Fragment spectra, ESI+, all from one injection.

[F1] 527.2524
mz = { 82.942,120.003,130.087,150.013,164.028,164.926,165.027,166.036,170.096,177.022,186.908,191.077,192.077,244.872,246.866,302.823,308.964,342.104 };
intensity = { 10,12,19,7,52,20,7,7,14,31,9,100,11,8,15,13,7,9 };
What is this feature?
Low-mass fragments fit 170.096 C12H12N+. No formula scored well. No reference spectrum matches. RT 0.2 min.

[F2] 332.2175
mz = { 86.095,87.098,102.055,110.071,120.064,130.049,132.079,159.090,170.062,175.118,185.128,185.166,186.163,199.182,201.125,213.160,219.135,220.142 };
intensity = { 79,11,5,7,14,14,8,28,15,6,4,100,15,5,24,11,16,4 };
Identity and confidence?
Ion C15H30N3O5+, likely [M+H]+ of C15H29N3O5; structure open. RT 0.8 min.
Annotated peaks: 86.095: C5H12N+; 102.055: C4H8NO2+; 110.071: C5H8N3+; 120.064: C4H10NO3+; 130.049: C5H8NO3+; 132.079: C9H10N+; 159.090: C10H11N2+; 185.128: C9H17N2O2+; 201.125: C14H17O+; 213.160: C11H21N2O2+; 220.142: C12H18N3O+
Ranked candidates for C15H29N3O5 [M+H]+: 0.26 Ile-Val-Thr, CCC(C)C(N)C(=O)NC(C(=O)NC(C(=O)O)C(C)O)C(C)C; 0.21 Leu-Val-Thr, CC(C)CC(N)C(=O)NC(C(=O)NC(C(=O)O)C(C)O)C(C)C; 0.53 something else

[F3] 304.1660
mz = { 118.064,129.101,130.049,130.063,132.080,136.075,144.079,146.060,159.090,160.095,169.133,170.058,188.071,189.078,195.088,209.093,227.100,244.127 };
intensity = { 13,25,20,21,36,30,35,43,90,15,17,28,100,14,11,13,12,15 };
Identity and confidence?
Best ion formula, uncertain: C16H22N3O3+. Class: Carboxylic acids and derivatives. RT 2.7 min.
Annotated peaks: 118.064: C8H8N+; 129.101: C6H13N2O+; 130.049: C5H8NO3+; 132.080: C9H10N+; 136.075: C8H10NO+; 144.079: C10H10N+; 146.060: C9H8NO+; 159.090: C10H11N2+; 169.133: C9H17N2O+; 170.058: C11H8NO+

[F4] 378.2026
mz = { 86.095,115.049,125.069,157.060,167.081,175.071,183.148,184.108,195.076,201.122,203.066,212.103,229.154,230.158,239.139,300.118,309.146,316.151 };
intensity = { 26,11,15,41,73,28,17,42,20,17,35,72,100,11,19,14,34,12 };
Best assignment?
Likely magnesium adduct ion: MgC18H30N2O5+. RT 3.8 min.

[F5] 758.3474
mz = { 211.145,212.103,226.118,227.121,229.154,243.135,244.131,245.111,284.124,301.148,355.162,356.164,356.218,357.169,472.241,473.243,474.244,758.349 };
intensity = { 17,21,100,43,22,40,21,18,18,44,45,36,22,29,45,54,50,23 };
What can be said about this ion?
Ion C34H48N9O11+, likely [M+H]+ of C34H47N9O11; structure open. A better scan would help confirm this. RT 3.9 min.
Annotated peaks: 211.145: C16H19+; 226.118: C10H16N3O3+; 229.154: C11H21N2O3+; 244.131: C15H18NO2+; 758.349: C34H48N9O11+ (precursor)

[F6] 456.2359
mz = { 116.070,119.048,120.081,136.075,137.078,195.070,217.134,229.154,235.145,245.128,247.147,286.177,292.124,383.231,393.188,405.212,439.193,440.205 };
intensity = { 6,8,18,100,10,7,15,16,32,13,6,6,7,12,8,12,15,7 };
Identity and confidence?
Low-mass fragments fit 120.081 C8H10N+, 116.070 C5H10NO2+. Often a marker: 120.081 (phenylalanine immonium); isomers are possible. No formula scored well. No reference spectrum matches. RT 4.9 min.

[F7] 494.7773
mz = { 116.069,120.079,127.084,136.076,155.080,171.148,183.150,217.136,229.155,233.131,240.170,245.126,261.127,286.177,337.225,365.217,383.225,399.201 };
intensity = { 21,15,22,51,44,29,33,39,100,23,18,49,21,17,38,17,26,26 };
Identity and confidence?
Low-mass fragments fit 136.076 C8H10NO+, 116.069 C5H10NO2+. Often a marker: 136.076 (tyrosine immonium); isomers are possible. No formula scored well. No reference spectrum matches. RT 5.1 min.

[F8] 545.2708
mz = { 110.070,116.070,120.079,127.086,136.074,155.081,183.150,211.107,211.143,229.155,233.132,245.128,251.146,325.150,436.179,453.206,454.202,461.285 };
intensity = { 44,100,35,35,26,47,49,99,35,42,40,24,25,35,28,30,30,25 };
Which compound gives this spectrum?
Mass differences fit C3H9NO2 to 454.202. Low-mass fragments fit 116.070 C5H10NO2+. No formula scored well. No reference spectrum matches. RT 5.3 min.

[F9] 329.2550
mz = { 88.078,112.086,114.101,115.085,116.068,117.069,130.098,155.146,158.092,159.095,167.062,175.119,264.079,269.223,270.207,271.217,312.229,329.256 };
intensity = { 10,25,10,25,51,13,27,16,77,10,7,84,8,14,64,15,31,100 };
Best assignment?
Low-mass fragments fit 116.068 C5H10NO2+, 115.085 C5H11N2O+. No formula scored well. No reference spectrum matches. RT 5.5 min.

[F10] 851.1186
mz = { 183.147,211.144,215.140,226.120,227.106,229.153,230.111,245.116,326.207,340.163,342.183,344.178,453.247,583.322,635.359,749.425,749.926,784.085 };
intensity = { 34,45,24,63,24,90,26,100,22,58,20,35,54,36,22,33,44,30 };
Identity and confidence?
No formula scored well. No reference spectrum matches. RT 5.7 min.

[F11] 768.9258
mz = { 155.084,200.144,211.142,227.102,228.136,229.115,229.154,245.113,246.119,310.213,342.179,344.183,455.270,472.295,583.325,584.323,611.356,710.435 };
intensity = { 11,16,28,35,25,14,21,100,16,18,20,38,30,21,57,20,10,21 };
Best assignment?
Low-mass fragments fit 155.084 C12H11+. No formula scored well. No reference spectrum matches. RT 5.9 min.

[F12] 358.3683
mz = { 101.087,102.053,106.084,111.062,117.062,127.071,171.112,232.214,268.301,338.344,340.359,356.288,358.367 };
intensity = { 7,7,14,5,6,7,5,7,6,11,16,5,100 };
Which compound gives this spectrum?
Best ion formula, uncertain: C22H48NO2+. RT 6.4 min.

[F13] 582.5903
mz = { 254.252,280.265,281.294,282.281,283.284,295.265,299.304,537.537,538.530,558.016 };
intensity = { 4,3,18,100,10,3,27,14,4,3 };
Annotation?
Best ion formula, uncertain: C36H76N3O2+. RT 6.5 min.

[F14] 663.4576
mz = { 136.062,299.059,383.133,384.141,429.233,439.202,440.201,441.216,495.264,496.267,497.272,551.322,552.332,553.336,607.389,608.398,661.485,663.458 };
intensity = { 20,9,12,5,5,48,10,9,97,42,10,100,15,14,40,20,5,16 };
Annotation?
[M+H]+ of C42H63O4P, probably Tris(2,4-di-tert-butylphenyl)phosphate, CC(C)(C)c1ccc(OP(=O)(Oc2ccc(C(C)(C)C)cc2C(C)(C)C)Oc2ccc(C(C)(C)C)cc2C(C)(C)C)c(C(C)(C)C)c1. RT 6.9 min.
Annotated peaks: 439.202: C26H32O4P+; 441.216: C26H34O4P+; 495.264: C30H40O4P+; 551.322: C34H48O4P+; 553.336: C34H50O4P+; 607.389: C38H56O4P+
Ranked candidates for C42H63O4P [M+H]+: 0.81 Tris(2,4-di-tert-butylphenyl)phosphate, CC(C)(C)c1ccc(OP(=O)(Oc2ccc(C(C)(C)C)cc2C(C)(C)C)Oc2ccc(C(C)(C)C)cc2C(C)(C)C)c(C(C)(C)C)c1; 0.19 something else

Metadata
Organism or sample type: Staphylococcus aureus
Acquired on: impact
Time: 3.75 h
Medium: CA-MHB
Strain: D592
Method: positive polarity, MS2
Study: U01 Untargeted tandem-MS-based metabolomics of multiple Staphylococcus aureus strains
